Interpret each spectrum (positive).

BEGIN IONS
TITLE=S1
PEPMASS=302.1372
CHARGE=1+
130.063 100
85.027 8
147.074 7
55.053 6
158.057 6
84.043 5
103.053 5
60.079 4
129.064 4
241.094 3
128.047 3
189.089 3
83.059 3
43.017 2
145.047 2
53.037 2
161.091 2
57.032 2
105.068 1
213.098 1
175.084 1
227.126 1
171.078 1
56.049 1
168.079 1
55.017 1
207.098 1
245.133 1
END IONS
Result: Low-mass fragments fit 55.053 C4H7+. Retention 7.3 min. Collision energy 20.

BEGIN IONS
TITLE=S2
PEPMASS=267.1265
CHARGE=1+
267.128 100 C11H20N2NaO4+ (precursor)
43.017 90 C2H3O+
169.055 77
84.080 74 C5H10N+
151.039 74 C8H7O3+
45.033 73 C2H5O+
44.958 68
250.112 65
43.023 62
99.042 56 C3H8NaO2+
119.058 56
115.055 55 C9H7+
93.067 54
231.108 53
152.031 52 C5H7NNaO3+
73.027 51 C3H5O2+
128.059 51
145.049 51 C6H9O4+
77.040 50
122.055 48 C5H9NNaO+
118.058 47
91.054 45 C7H7+
135.088 45 C6H12N2Na+
117.066 44
122.022 44
207.085 43
220.096 43
55.054 41 C4H7+
76.020 40
166.085 40
202.085 40
203.083 38
153.052 36 C6H10NaO3+
224.129 36
130.068 35
144.039 35
END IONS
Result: Likely formula C11H20N2O4 ([M+Na]+, ion C11H20N2NaO4+). Another ion of the same compound would help confirm this. Retention 7.4 min. Collision energy 20.

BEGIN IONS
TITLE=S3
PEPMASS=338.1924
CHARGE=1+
162.054 100 C9H8NO2+
144.044 58 C9H6NO+
60.080 30 C3H10N+
338.191 30 C16H29NNaO5+ (precursor)
105.068 27
84.078 26
107.046 24 C5H8NaO+
211.057 23 C8H12NaO5+
118.061 23 C6H9NNa+
45.033 22 C2H5O+
55.056 21
177.048 20
57.033 19 C3H5O+
57.075 18
93.067 18
100.077 18 C5H10NO+
90.041 17
55.017 17
119.067 16
259.111 16
45.041 16
177.098 16
270.092 16
178.091 16
219.096 15 C11H16NaO3+
298.100 15
117.055 15 C5H9O3+
162.089 15
151.055 14
162.073 14
207.112 14
266.042 14
85.029 14 C4H5O2+
91.051 13
133.062 13
213.134 13
END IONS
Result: Tentative composition C16H29NNaO5+. Another ion of the same compound would help confirm this. Retention 7.4 min. Collision energy 20.

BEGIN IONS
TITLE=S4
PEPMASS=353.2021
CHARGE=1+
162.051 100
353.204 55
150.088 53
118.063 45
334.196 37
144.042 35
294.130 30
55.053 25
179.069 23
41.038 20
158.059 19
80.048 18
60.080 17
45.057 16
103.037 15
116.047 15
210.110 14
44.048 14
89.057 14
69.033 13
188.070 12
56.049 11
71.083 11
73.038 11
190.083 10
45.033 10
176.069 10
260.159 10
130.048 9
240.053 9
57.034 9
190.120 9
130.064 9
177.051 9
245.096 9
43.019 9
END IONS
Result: Losses from the precursor: C3H9N to 294.130. Low-mass fragments fit 103.037 C4H7O3+, 73.038 C2H5N2O+, 60.080 C3H10N+, 57.034 C3H5O+, 56.049 C3H6N+, 55.053 C4H7+, 45.033 C2H5O+, 44.048 C2H6N+, 43.019 C2H3O+, 41.038 C3H5+. Retention 7.4 min. Collision energy 20.

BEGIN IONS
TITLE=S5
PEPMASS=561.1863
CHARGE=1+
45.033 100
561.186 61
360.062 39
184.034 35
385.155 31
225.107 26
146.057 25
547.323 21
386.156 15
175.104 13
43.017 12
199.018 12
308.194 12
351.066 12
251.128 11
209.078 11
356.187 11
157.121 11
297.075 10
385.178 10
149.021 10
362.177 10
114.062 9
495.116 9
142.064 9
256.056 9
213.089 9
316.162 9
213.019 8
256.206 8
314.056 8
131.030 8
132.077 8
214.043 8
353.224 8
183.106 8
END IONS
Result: Losses from the precursor: C6H8O6 to 385.155. Low-mass fragments fit 45.033 C2H5O+, 43.017 C2H3O+. Retention 7.4 min. Collision energy 20.

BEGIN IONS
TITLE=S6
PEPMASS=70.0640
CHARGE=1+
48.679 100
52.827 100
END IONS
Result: Ion formula C4H8N+; adduct and structure open. This scan alone may not settle the call. Some main peaks are unassigned, so the spectrum may be mixed. Retention 7.5 min. Collision energy 20.

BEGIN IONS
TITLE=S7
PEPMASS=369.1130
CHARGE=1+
177.052 100 C10H9O3+
117.032 16 C8H5O+
195.062 13 C10H11O4+
149.058 13 C9H9O2+
145.026 13
178.056 11
43.017 9 C2H3O+
89.038 7 C7H5+
152.067 5
105.069 5 C8H9+
81.035 4 C5H5O+
195.009 4
150.059 4
45.033 4
159.043 4
130.062 3
67.055 3
134.035 3
252.181 3
57.033 3
195.097 3
192.097 3
250.131 3
53.002 3
70.069 3
142.066 3
56.019 3
93.071 3
58.065 3
192.066 3
41.038 3
61.084 3
193.081 3
111.041 3
119.037 3
125.058 3
END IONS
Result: [M+H]+ of C17H20O9; best candidate, uncertain: 3-O-Feruloylquinic acid, COc1cc(C=CC(=O)OC2CC(O)(C(=O)O)CC(O)C2O)ccc1O. Retention 7.5 min. Collision energy 20.
Ranked candidates for C17H20O9 [M+H]+: 3-O-Feruloylquinic acid, COc1cc(C=CC(=O)OC2CC(O)(C(=O)O)CC(O)C2O)ccc1O, p=57%; COc1ccc(C=CC(=O)OC2CC(O)(C(=O)O)CC(O)C2O)cc1O, p=5%; COc1cc(C=CC(=O)OC2CC(O)(OC=O)CC(O)C2O)ccc1O, p=4%; not listed, p=34%

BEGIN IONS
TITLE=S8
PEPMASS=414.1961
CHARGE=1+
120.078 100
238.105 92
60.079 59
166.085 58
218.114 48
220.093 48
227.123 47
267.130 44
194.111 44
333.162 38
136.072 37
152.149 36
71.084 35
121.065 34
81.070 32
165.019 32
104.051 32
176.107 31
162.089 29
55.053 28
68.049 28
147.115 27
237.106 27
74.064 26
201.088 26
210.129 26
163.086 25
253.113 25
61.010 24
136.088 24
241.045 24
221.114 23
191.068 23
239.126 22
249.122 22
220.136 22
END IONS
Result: Low-mass fragments fit 81.070 C6H9+, 71.084 C5H11+, 60.079 C3H10N+, 55.053 C4H7+. Retention 7.5 min. Collision energy 20.

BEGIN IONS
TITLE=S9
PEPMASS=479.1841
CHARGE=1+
267.134 100 C18H19O2+
107.047 74 C7H7O+
147.078 28 C10H11O+
133.062 26 C9H9O+
159.078 21 C11H11O+
267.118 17
285.145 16 C18H21O3+
268.137 14
108.050 8
203.069 7 C12H11O3+
207.097 6
134.066 6
161.095 6 C11H13O+
173.093 5 C12H13O+
159.026 5 C6H7O5+
57.032 5 C3H5O+
120.089 4
286.145 4
55.017 4
128.061 4
173.056 4
171.040 4
177.089 3
141.068 3
119.083 3
85.025 3
132.051 3
165.052 3
171.078 3
304.150 3
401.145 3
121.063 3
333.171 3
123.007 3
249.124 3
410.135 3
END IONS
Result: Likely formula C24H30O10 ([M+H]+, ion C24H31O10+). Class: Lignan glycosides. This scan alone may not settle the call. Retention 7.9 min. Collision energy 20.

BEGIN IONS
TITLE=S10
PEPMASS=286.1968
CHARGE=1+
85.027 100 C4H5O2+
60.080 60 C3H10N+
286.198 30 C15H28NO4+ (precursor)
227.125 16 C12H19O4+
55.053 12 C4H7+
144.100 5 C7H14NO2+
86.030 4
57.033 4
97.100 2
83.084 2
228.128 2
44.049 1
125.094 1
END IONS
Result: Tentative composition C15H28NO4+. Retention 7.9 min. Collision energy 20.

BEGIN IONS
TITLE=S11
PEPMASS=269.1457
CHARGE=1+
67.053 100 C5H7+
95.084 91 C7H11+
147.075 90 C5H11N2O3+
130.048 78 C5H8NO3+
55.053 78 C4H7+
123.079 60 C8H11O+
84.043 56 C4H6NO+
56.049 44 C3H6N+
140.104 38
41.038 31 C3H5+
81.069 29 C6H9+
129.064 23 C5H9N2O2+
55.017 23 C3H3O+
133.064 20 C9H9O+
83.059 17 C4H7N2+
53.037 14 C4H5+
59.048 13 C3H7O+
120.078 12
79.052 11
81.080 10
128.059 10
152.060 10
101.069 10 C4H9N2O+
124.083 10
204.107 10
105.069 9 C8H9+
115.053 9 C9H7+
178.120 9 C11H16NO+
93.068 8 C7H9+
252.114 8
44.996 8 CHO2+
132.092 8
91.052 7 C7H7+
166.085 7 C9H12NO2+
224.124 7
74.058 7 C3H8NO+
END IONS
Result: Likely formula C13H20N2O4 ([M+H]+, ion C13H21N2O4+). Class: Carboxylic acids and derivatives. Retention 8.0 min. Collision energy 20.

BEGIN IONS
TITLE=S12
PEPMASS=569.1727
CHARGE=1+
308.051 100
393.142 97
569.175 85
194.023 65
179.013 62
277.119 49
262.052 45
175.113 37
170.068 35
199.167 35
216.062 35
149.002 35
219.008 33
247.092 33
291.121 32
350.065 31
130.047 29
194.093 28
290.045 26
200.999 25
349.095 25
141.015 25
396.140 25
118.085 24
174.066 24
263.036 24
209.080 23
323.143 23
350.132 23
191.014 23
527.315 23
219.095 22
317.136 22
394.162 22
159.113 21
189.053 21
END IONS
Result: Losses from the precursor: C6H8O6 to 393.142. Low-mass fragments fit 118.085 C5H12NO2+. Retention 8.0 min. Collision energy 20.

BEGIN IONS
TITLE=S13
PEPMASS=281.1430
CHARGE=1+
179.068 100
41.038 93 C3H5+
43.017 90 C2H3O+
44.049 78 C2H6N+
151.072 70
175.074 65
221.077 60 C10H14NaO4+
45.036 54
161.092 45
69.068 44 C5H9+
55.933 40
71.085 38 C5H11+
279.100 38
193.085 36 C11H13O3+
235.109 36
57.071 35 C4H9+
137.095 35 C9H13O+
95.085 34 C7H11+
177.162 34
236.134 34
133.060 33
55.017 33
84.043 33
89.036 32
163.073 32
180.096 32
147.116 31 C11H15+
239.087 31
46.064 31 C2H8N+
136.076 30 C8H10NO+
219.078 30
272.914 30
164.088 28
133.049 28 C5H9O4+
139.053 28 C11H7+
147.041 28 C7H8NaO2+
END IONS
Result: Likely formula C12H22N2O4 ([M+Na]+, ion C12H22N2NaO4+). Another ion of the same compound would help confirm this. Retention 8.2 min. Collision energy 20.

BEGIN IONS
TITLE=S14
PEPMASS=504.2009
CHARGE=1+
197.078 100 C10H13O4+
293.134 44 C16H21O5+
294.137 13
169.083 13
154.060 12
198.082 11
185.077 8
169.103 6
151.072 6
267.122 6 C14H19O5+
329.107 6 C11H21O11+
124.036 5
153.052 5 C8H9O3+
182.055 5
328.115 5
182.114 5
203.066 5
121.062 5 C8H9O+
114.052 5
229.087 5 C14H13O3+
229.151 4
321.130 4 C17H21O6+
295.132 4 C19H19O3+
148.046 4
107.086 4 C8H11+
141.017 4
233.113 4
257.136 4
134.058 4
223.145 4
322.130 4
183.057 4
328.170 4
120.078 4
279.121 4
469.165 3
END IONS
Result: Likely formula C22H30O12 ([M+NH4]+, ion C22H34NO12+). This scan alone may not settle the call. Retention 8.3 min. Collision energy 20.

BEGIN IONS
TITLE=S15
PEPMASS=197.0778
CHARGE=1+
53.037 100 C4H5+
53.002 41 C3HO+
65.038 39 C5H5+
43.018 34 C2H3O+
154.060 32
48.991 28 HO3+
154.082 27
153.096 27
54.044 26
185.046 26
139.039 25 C7H7O3+
57.073 24
52.030 22
79.055 22 C6H7+
84.051 21
53.996 20
107.072 20
106.027 19
83.085 17 C6H11+
182.112 17
78.046 16
167.030 14
197.080 14 C10H13O4+ (precursor)
67.062 7
69.056 5
108.928 5
149.822 5
END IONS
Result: Tentative composition C10H13O4+. This scan alone may not settle the call. Retention 8.3 min. Collision energy 20.

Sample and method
Species: Homo sapiens
Instrument: Bruker TIMS tof MS
Preparation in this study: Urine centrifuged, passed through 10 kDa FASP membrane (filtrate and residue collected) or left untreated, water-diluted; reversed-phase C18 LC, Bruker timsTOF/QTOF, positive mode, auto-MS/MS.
Material: urine
Extract: FASP filtrate
Sample metadata: factor: Metabolite peak Area; sample source: Urine; chromatography: Reversed phase; Bruker Intensity Solo 1.8 C18-2 (2.1 × 100 mm 1.8 μm 90 Å)
Project: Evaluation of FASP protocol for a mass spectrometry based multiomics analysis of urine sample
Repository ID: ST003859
